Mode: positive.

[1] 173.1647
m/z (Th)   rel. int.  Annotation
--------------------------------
84.9494    1
84.9577    1
86.0955    39         C5H12N+
87.1011    1
88.1019    1
100.0735   2
103.1205   3
121.0035   2
125.9850   1
126.0813   1
139.0168   1
143.9915   1
144.0851   1
148.1128   1
149.9394   1
156.1371   27         C9H18NO+
167.0125   1
173.1647   100        C9H21N2O+ (precursor)
Assignment: C9H21N2O+; most likely C9H20N2O as [M+H]+. No structure assigned. A better scan would help confirm this. Retention 0.5 min.

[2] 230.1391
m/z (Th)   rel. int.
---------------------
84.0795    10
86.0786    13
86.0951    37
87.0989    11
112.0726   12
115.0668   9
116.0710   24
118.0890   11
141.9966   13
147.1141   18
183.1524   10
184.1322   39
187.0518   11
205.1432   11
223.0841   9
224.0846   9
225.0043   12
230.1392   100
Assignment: Losses from the precursor: CH2O2 to 184.1322. Fragments with one fitting formula: 84.0795 C5H10N+. Possible markers: 84.0795 (lysine or pipecolate immonium). No confident formula. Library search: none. Retention 0.6 min.

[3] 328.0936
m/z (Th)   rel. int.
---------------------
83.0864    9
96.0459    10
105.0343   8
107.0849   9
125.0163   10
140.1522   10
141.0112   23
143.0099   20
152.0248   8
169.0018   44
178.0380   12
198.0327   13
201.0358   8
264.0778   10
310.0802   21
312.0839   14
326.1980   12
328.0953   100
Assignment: Losses from the precursor: H2O to 310.0802. Fragments with one fitting formula: 107.0849 C8H11+. No confident formula. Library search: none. Retention 0.7 min.

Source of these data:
Organism: Homo sapiens
MS platform: maXis
Method: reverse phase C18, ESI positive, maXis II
Clinical group: liver cirrhosis
Extract: methanol-water (1:1)
Material: feces
Study: twin study
